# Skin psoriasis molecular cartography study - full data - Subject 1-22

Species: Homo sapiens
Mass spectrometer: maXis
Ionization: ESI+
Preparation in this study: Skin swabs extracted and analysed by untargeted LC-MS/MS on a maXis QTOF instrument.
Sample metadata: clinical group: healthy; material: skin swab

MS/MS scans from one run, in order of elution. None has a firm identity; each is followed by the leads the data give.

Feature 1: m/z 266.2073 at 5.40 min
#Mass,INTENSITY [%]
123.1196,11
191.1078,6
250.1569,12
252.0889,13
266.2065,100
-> Best ion formula, uncertain: C14H29NNaO2+. This ion alone may not settle the call.

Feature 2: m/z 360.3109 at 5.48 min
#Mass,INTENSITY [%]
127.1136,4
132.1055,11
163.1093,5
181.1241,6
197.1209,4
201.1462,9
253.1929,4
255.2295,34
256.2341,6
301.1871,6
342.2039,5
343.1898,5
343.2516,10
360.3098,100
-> Best ion formula, uncertain: C20H42NO4+.

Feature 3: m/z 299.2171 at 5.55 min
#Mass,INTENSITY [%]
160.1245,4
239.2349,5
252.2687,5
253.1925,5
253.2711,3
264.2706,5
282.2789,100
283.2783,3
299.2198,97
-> Best ion formula, uncertain: C15H32NaO4+. This ion alone may not settle the call. Much of the strong signal is not assigned to this ion.

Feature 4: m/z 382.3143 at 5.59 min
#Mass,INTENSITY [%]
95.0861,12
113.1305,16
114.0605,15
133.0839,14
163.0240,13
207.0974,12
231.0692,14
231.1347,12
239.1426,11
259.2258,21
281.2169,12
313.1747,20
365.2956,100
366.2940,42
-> Ion formula C19H44NO6+; adduct and structure open. A better scan would help confirm this. Much of the strong signal is not assigned to this ion.

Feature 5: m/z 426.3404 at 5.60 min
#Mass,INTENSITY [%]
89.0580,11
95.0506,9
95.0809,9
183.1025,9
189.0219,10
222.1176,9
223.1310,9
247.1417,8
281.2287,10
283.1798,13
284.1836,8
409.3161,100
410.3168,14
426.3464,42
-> C21H48NO7+; most likely C21H44O7 as [M+NH4]+. No structure assigned. Class: Organooxygen compounds. A better scan would help confirm this.
Fragment ions: 223.1310: C13H19O3+ | 409.3161: C21H45O7+
Candidates for C21H44O7 [M+NH4]+, with the chance of each: 0.24 CCCCCCCCCOCCOCCOCCOCCOCCOCCO | 0.76 something else

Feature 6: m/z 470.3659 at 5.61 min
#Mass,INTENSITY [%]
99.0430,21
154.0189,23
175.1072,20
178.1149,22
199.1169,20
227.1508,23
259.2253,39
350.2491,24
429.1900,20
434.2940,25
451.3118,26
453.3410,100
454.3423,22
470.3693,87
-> Best ion formula, uncertain: C23H52NO8+. A better scan would help confirm this. Much of the strong signal is not assigned to this ion.

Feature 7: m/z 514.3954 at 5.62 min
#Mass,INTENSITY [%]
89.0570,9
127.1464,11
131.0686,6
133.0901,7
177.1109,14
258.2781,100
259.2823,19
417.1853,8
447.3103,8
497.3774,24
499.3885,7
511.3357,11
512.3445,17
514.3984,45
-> Best ion formula, uncertain: C25H56NO9+. A better scan would help confirm this.
Fragment ions: 131.0686: C6H11O3+ | 177.1109: C8H17O4+ | 258.2781: C16H36NO+ | 514.3984: precursor

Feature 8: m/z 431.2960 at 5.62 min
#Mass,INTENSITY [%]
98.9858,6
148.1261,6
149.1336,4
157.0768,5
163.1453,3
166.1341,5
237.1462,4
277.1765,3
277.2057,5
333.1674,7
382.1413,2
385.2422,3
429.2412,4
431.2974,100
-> Best ion formula, uncertain: C21H44NaO7+. This ion alone may not settle the call.

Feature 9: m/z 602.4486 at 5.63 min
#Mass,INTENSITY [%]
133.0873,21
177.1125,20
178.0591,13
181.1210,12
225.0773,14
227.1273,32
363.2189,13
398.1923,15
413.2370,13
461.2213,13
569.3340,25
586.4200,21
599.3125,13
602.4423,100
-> No confident formula. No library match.

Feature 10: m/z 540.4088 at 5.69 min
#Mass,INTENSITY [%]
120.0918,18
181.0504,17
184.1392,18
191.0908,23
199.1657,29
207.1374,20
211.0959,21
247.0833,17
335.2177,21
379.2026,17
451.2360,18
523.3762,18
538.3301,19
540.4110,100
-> Best ion formula, uncertain: C27H58NO9+. A better scan would help confirm this.

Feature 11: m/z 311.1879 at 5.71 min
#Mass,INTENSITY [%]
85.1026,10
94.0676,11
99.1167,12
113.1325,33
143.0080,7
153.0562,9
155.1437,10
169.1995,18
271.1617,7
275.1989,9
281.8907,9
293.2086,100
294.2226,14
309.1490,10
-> Best ion formula, uncertain: C14H31O5S+. This ion alone may not settle the call. Much of the strong signal is not assigned to this ion.

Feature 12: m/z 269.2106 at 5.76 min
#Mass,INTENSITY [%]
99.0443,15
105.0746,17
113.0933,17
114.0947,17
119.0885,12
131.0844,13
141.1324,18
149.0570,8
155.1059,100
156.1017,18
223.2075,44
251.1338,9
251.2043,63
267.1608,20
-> Best ion formula, uncertain: C16H29O3+.

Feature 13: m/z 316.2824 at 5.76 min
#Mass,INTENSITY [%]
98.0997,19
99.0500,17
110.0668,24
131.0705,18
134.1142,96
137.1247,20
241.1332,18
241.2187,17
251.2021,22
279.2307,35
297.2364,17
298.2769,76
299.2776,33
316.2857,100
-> Ion formula C18H38NO3+; adduct and structure open. A better scan would help confirm this. Much of the strong signal is not assigned to this ion.

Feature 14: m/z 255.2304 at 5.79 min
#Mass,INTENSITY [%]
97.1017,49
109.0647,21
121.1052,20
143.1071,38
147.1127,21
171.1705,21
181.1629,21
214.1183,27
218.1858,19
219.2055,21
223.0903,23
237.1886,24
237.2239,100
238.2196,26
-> Ion formula C16H31O2+; adduct and structure open. A better scan would help confirm this. Much of the strong signal is not assigned to this ion.

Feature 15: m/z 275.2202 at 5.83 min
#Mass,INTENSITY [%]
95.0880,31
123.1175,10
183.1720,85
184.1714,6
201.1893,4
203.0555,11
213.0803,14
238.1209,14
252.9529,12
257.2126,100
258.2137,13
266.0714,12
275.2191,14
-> Ion formula C15H31O4+; adduct and structure open. A better scan would help confirm this. Much of the strong signal is not assigned to this ion.

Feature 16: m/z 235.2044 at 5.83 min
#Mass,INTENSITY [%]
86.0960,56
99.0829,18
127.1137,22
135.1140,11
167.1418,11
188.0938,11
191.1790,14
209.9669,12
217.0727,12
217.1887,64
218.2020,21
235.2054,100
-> Neutral losses: C5H8 to 167.1418. No confident formula. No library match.

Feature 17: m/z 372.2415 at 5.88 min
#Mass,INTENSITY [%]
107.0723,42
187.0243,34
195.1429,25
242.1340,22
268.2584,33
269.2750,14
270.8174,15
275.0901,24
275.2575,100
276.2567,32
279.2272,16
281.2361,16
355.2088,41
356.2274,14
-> Best ion formula, uncertain: C16H38NO6S+. A better scan would help confirm this.

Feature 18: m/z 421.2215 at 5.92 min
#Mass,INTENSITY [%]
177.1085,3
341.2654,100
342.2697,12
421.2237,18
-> Likely 2-[2-(2-dodecoxyethoxy)ethoxy]ethyl hydrogen sulfate, CCCCCCCCCCCCOCCOCCOCCOS(=O)(=O)O or a close isomer (C18H38O7S, [M+Na]+).
Fragment ions: 341.2654: C18H38NaO4+ | 421.2237: precursor
Candidates for C18H38O7S [M+Na]+, with the chance of each: 0.73 2-[2-(2-dodecoxyethoxy)ethoxy]ethyl hydrogen sulfate, CCCCCCCCCCCCOCCOCCOCCOS(=O)(=O)O | 0.27 something else

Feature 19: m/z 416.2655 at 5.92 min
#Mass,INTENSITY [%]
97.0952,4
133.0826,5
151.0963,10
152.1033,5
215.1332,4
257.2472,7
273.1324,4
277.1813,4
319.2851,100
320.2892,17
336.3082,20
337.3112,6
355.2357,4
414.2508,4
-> Likely 2-[2-(2-dodecoxyethoxy)ethoxy]ethyl hydrogen sulfate, CCCCCCCCCCCCOCCOCCOCCOS(=O)(=O)O or a close isomer (C18H38O7S, [M+NH4]+). A better scan would help confirm this.
Fragment ions: 151.0963: C6H15O4+ | 257.2472: C16H33O2+ | 319.2851: C18H39O4+
Candidates for C18H38O7S [M+NH4]+, with the chance of each: 0.71 2-[2-(2-dodecoxyethoxy)ethoxy]ethyl hydrogen sulfate, CCCCCCCCCCCCOCCOCCOCCOS(=O)(=O)O | 0.29 something else

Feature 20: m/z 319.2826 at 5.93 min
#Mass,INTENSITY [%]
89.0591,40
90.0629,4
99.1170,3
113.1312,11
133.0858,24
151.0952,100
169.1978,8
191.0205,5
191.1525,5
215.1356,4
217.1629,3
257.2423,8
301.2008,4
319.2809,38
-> C18H39O4+; most likely C18H38O4 as [M+H]+. No structure assigned. A better scan would help confirm this.
Fragment ions: 113.1312: C8H17+ | 151.0952: C6H15O4+ | 319.2809: precursor
Candidates for C18H38O4 [M+H]+, with the chance of each: 0.30 Triethylene Glycol Monododecyl Ether, CCCCCCCCCCCCOCCOCCOCCO | 0.70 something else

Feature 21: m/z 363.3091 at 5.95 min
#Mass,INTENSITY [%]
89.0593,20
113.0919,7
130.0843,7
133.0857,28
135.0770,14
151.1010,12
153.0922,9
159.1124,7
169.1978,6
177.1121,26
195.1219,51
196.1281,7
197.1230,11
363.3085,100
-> [M+H]+ of C20H42O5; a weak lead is 3,6,9,12-Tetraoxatetracosan-1-ol, CCCCCCCCCCCCOCCOCCOCCOCCO or something close to it. A better scan would help confirm this.
Fragment ions: 195.1219: C8H19O5+ | 363.3085: precursor
Candidates for C20H42O5 [M+H]+, with the chance of each: 0.38 3,6,9,12-Tetraoxatetracosan-1-ol, CCCCCCCCCCCCOCCOCCOCCOCCO | 0.04 2-[2-[2-[2-(3-methylundecoxy)ethoxy]ethoxy]ethoxy]ethanol, CCCCCCCCC(C)CCOCCOCCOCCOCCO | 0.04 2-[2-[2-[2-(4-methylundecoxy)ethoxy]ethoxy]ethoxy]ethanol, CCCCCCCC(C)CCCOCCOCCOCCOCCO | 0.03 2-[2-[2-[2-(5-methylundecoxy)ethoxy]ethoxy]ethoxy]ethanol, CCCCCCC(C)CCCCOCCOCCOCCOCCO | 0.51 something else

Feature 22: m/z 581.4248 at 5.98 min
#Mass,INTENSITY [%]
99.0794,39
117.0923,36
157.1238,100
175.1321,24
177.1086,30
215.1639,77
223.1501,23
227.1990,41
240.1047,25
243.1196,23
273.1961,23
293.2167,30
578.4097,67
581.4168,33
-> Best ion formula, uncertain: C30H61O10+. Much of the strong signal is not assigned to this ion.

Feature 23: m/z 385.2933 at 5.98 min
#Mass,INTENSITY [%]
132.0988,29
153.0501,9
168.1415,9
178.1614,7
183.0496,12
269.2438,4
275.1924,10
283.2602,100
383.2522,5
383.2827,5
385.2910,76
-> Best ion formula, uncertain: C20H42NaO5+. This ion alone may not settle the call.
Fragment ions: 283.2602: C18H35O2+ | 385.2910: precursor

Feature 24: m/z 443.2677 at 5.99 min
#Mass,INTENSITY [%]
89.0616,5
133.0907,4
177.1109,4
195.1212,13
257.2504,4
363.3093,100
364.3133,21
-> [M+H]+ of C20H42O8S; a weak lead is CCCCCCCCCCCCOCCOCCOCCOCCOS(=O)(=O)O or something close to it. A better scan would help confirm this.
Fragment ions: 195.1212: C8H19O5+ | 363.3093: C20H43O5+
Candidates for C20H42O8S [M+H]+, with the chance of each: 0.58 CCCCCCCCCCCCOCCOCCOCCOCCOS(=O)(=O)O | 0.42 something else

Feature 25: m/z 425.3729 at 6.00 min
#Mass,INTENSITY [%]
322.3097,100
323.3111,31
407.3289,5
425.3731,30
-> [M+H]+ of C25H48N2O3; a weak lead is CCCCCCCCC=CCCCCCCCC(=O)NCCC[N+](C)(C)CC(=O)[O-] or something close to it. A better scan would help confirm this.
Fragment ions: 322.3097: C21H40NO+ | 425.3731: precursor
Candidates, with the chance of each: 0.52 CCCCCCCCC=CCCCCCCCC(=O)NCCC[N+](C)(C)CC(=O)[O-] as [M+H]+ | 0.07 CCCCCCCCC=CCCCCCCCC(=O)NCCC[N+](C)(C)CC(=O)O as [M]+ | 0.41 something else

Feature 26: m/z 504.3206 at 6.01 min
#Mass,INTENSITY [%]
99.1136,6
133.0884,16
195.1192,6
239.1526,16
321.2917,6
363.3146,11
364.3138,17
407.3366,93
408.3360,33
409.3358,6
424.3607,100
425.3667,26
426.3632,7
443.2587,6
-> Best ion formula, uncertain: C22H50NO9S+.

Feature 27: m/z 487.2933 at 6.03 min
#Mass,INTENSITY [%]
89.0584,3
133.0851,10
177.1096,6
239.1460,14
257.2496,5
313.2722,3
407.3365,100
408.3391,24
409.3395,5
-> Likely C12-alkyl-5-ethoxy-sulfate, CCCCCCCCCCCCOCCOCCOCCOCCOCCOS(=O)(=O)O or a close isomer (C22H46O9S, [M+H]+). Class: Organic sulfuric acids and derivatives.
Fragment ions: 133.0851: C6H13O3+ | 239.1460: C14H23OS+ | 407.3365: C22H47O6+
Candidates for C22H46O9S [M+H]+, with the chance of each: 0.76 C12-alkyl-5-ethoxy-sulfate, CCCCCCCCCCCCOCCOCCOCCOCCOCCOS(=O)(=O)O | 0.24 something else

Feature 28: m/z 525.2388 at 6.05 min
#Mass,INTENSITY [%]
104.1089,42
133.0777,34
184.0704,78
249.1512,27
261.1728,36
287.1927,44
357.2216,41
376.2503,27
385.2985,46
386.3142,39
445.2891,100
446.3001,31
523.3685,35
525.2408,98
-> No confident formula. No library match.

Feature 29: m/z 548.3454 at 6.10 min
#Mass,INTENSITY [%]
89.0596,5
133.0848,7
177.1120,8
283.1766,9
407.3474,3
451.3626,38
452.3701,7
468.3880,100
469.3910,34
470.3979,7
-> Best ion formula, uncertain: C24H54NO10S+.
